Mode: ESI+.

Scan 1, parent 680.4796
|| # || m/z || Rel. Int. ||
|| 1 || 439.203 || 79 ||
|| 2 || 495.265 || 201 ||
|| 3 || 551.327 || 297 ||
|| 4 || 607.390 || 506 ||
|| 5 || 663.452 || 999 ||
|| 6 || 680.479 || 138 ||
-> [M+NH4]+ of C42H63O4P, probably Tris(2,4-di-tert-butylphenyl)phosphate, CC(C)(C)c1ccc(OP(=O)(Oc2ccc(C(C)(C)C)cc2C(C)(C)C)Oc2ccc(C(C)(C)C)cc2C(C)(C)C)c(C(C)(C)C)c1. Likely class: Organic phosphoric acids and derivatives. Observed at 7.5 min.
Structure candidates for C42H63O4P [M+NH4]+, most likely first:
- Tris(2,4-di-tert-butylphenyl)phosphate, CC(C)(C)c1ccc(OP(=O)(Oc2ccc(C(C)(C)C)cc2C(C)(C)C)Oc2ccc(C(C)(C)C)cc2C(C)(C)C)c(C(C)(C)C)c1 (73%)
- tris(3,5-ditert-butylphenyl) phosphate, CC(C)(C)c1cc(OP(=O)(Oc2cc(C(C)(C)C)cc(C(C)(C)C)c2)Oc2cc(C(C)(C)C)cc(C(C)(C)C)c2)cc(C(C)(C)C)c1 (4%)
- not listed (23%)
Fragment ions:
- 680.479 C42H67NO4P+ (precursor)
- 663.452 C42H64O4P+ (NH3 lost)
- 607.390 C38H56O4P+ (C4H11N lost)
- 551.327 C34H48O4P+
- 495.265 C30H40O4P+
- 439.203 C26H32O4P+

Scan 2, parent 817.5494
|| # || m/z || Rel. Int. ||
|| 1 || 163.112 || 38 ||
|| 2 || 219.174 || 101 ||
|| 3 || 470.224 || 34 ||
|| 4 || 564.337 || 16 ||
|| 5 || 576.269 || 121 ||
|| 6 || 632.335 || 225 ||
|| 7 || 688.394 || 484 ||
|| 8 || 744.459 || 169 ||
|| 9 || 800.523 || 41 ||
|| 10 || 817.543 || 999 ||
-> Best ion formula, uncertain: C48H73N4O7+. A better scan would help confirm this. Observed at 5.1 min.
Fragment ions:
- 817.543 C48H73N4O7+ (precursor)
- 800.523 C48H70N3O7+ (NH3 lost)
- 744.459 C44H62N3O7+ (C4H11N lost)
- 688.394 C40H54N3O7+
- 632.335 C36H46N3O7+
- 576.269 C32H38N3O7+
- 219.174 C15H23O+
- 163.112 C11H15O+

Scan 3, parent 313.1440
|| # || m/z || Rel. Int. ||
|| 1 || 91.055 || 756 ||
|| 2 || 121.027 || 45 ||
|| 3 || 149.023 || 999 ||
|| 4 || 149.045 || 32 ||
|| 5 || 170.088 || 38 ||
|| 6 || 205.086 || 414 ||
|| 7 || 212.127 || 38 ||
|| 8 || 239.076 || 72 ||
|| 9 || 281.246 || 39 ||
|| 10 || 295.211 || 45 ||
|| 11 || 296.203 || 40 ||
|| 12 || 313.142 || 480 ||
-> [M+H]+ of C19H20O4; probably Benzyl butyl phthalate, CCCCOC(=O)c1ccccc1C(=O)OCc1ccccc1 or a near isomer. Likely class: Benzene and substituted derivatives. Observed at 5.0 min.
Structure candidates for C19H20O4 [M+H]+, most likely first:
- Benzyl butyl phthalate, CCCCOC(=O)c1ccccc1C(=O)OCc1ccccc1 (45%)
- not listed (55%)
Fragment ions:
- 313.142 C19H21O4+ (precursor)
- 205.086 C12H13O3+
- 149.023 C8H5O3+
- 91.055 C7H7+

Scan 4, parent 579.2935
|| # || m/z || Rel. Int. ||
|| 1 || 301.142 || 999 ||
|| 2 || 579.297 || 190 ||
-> Composition C32H44NaO8+; not identified further. A better scan would help confirm this. Observed at 8.2 min.

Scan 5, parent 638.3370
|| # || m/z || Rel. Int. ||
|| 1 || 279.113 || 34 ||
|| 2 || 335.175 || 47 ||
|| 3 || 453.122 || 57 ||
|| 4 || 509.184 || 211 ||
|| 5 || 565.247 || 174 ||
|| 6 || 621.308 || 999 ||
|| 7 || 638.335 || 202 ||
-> Best ion formula, uncertain: C33H54NO7P2+. Observed at 4.5 min.
Structure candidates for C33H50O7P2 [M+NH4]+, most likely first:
- CC(C)(C)c1ccc(OP2OCC3(CO2)COP(=O)(Oc2ccc(C(C)(C)C)cc2C(C)(C)C)OC3)c(C(C)(C)C)c1 (39%)
- not listed (61%)
Fragment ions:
- 638.335 C33H54NO7P2+ (precursor)
- 621.308 C33H51O7P2+ (NH3 lost)
- 565.247 C29H43O7P2+ (C4H11N lost)
- 509.184 C25H35O7P2+
- 453.122 C21H27O7P2+

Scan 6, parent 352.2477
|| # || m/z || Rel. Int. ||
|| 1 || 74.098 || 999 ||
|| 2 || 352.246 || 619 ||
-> Composition C20H34NO4+; not identified further. A better scan would help confirm this. Observed at 11.3 min.

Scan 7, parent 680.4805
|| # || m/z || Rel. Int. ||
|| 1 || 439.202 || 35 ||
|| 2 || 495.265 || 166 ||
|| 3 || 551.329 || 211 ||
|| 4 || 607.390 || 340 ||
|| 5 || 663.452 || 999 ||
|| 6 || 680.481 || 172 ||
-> [M+NH4]+ of C42H63O4P, probably Tris(2,4-di-tert-butylphenyl)phosphate, CC(C)(C)c1ccc(OP(=O)(Oc2ccc(C(C)(C)C)cc2C(C)(C)C)Oc2ccc(C(C)(C)C)cc2C(C)(C)C)c(C(C)(C)C)c1. Likely class: Organic phosphoric acids and derivatives. Observed at 7.9 min.
Structure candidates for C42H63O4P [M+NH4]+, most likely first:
- Tris(2,4-di-tert-butylphenyl)phosphate, CC(C)(C)c1ccc(OP(=O)(Oc2ccc(C(C)(C)C)cc2C(C)(C)C)Oc2ccc(C(C)(C)C)cc2C(C)(C)C)c(C(C)(C)C)c1 (73%)
- tris(3,5-ditert-butylphenyl) phosphate, CC(C)(C)c1cc(OP(=O)(Oc2cc(C(C)(C)C)cc(C(C)(C)C)c2)Oc2cc(C(C)(C)C)cc(C(C)(C)C)c2)cc(C(C)(C)C)c1 (4%)
- not listed (23%)
Fragment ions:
- 680.481 C42H67NO4P+ (precursor)
- 663.452 C42H64O4P+ (NH3 lost)
- 607.390 C38H56O4P+ (C4H11N lost)
- 551.329 C34H48O4P+
- 495.265 C30H40O4P+

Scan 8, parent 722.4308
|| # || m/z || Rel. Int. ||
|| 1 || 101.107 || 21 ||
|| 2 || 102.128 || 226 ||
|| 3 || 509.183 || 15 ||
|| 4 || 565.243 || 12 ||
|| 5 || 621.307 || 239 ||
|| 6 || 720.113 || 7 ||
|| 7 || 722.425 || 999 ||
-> Fragments with one fitting formula: 102.128 C6H16N+, 101.107 C5H13N2+. Observed at 4.8 min.

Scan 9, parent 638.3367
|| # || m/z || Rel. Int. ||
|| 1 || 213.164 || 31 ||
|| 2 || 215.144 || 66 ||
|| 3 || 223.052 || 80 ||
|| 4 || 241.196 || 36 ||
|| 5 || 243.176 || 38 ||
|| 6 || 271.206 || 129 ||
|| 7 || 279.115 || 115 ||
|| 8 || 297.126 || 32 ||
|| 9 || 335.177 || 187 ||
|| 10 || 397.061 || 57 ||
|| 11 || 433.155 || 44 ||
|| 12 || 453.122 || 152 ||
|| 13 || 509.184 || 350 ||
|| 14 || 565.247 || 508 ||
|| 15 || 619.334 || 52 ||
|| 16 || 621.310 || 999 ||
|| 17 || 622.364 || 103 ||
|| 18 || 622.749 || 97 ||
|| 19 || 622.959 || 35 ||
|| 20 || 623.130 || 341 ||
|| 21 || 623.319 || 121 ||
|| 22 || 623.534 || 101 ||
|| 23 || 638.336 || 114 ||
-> Best ion formula, uncertain: C33H54NO7P2+. Observed at 4.7 min.
Structure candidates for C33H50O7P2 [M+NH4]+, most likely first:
- CC(C)(C)c1ccc(OP2OCC3(CO2)COP(=O)(Oc2ccc(C(C)(C)C)cc2C(C)(C)C)OC3)c(C(C)(C)C)c1 (39%)
- not listed (61%)
Fragment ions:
- 638.336 C33H54NO7P2+ (precursor)
- 621.310 C33H51O7P2+ (NH3 lost)
- 565.247 C29H43O7P2+ (C4H11N lost)
- 509.184 C25H35O7P2+
- 453.122 C21H27O7P2+
- 433.155 C19H31O7P2+
- 397.061 C17H19O7P2+
- 335.177 C19H28O3P+
- 279.115 C15H20O3P+
- 271.206 C19H27O+
- 223.052 C11H12O3P+
- 215.144 C15H19O+

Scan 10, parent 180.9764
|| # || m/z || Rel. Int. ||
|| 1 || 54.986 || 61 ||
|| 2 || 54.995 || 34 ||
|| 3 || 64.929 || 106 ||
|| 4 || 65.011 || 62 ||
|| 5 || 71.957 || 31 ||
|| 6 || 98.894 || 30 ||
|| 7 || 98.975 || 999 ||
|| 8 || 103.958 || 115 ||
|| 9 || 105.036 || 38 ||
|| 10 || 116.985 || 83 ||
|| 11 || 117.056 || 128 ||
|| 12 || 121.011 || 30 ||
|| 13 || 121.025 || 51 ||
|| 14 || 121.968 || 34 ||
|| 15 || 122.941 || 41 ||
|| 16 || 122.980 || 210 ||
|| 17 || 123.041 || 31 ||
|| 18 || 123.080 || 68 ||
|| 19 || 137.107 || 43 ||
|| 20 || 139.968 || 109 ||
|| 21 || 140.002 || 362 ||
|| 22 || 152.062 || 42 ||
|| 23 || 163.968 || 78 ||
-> Likely inorganic or metal-containing ion. Observed at 11.2 min.

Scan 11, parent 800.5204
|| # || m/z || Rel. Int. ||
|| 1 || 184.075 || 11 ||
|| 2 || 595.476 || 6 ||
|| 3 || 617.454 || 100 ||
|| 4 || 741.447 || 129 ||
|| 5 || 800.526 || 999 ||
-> Tentatively the lipid PC 36:6 (C44H76NO8P, [M+Na]+). Observed at 5.4 min.
Fragment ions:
- 800.526 C44H76NNaO8P+ (precursor)
- 741.447 C41H67NaO8P+ (C3H9N lost)
- 184.075 C12H10NO+

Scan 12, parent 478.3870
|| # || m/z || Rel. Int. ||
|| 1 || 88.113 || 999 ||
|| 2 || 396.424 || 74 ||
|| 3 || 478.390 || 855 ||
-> Composition C29H52NO4+; not identified further. A better scan would help confirm this. Observed at 7.5 min.
Fragment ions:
- 478.390 C29H52NO4+ (precursor)
- 88.113 C5H14N+

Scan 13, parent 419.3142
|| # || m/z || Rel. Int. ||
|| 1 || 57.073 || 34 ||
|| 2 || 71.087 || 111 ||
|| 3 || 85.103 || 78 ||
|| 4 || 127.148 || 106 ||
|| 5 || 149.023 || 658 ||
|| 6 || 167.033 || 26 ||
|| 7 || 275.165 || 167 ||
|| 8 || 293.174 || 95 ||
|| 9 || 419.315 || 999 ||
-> [M+H]+ of C26H42O4; probably Diisononyl phthalate, CC(C)CCCCCCOC(=O)c1ccccc1C(=O)OCCCCCCC(C)C or a near isomer. Likely class: Benzene and substituted derivatives. Observed at 4.9 min.
Structure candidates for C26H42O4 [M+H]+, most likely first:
- Diisononyl phthalate, CC(C)CCCCCCOC(=O)c1ccccc1C(=O)OCCCCCCC(C)C (76%)
- Bis(3,5,5-trimethylhexyl) phthalate, CC(CCOC(=O)c1ccccc1C(=O)OCCC(C)CC(C)(C)C)CC(C)(C)C (8%)
- not listed (16%)
Fragment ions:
- 419.315 C26H43O4+ (precursor)
- 293.174 C17H25O4+
- 275.165 C17H23O3+
- 149.023 C8H5O3+
- 127.148 C9H19+

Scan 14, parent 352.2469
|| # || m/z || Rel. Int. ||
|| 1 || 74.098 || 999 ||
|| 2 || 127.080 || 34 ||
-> Composition C20H34NO4+; not identified further. A better scan would help confirm this. Observed at 10.8 min.

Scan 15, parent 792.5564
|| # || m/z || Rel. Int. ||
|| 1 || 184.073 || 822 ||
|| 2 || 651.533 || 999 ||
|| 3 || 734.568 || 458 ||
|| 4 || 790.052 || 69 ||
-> Best ion formula, uncertain: C45H79NO8P+. Observed at 6.6 min.

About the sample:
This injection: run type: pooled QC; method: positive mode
Study: Metabolomics Workbench ST000753 - GNPS - Comparison of the metabolome and lipidome of wild type and mdx/mTR mice
Repository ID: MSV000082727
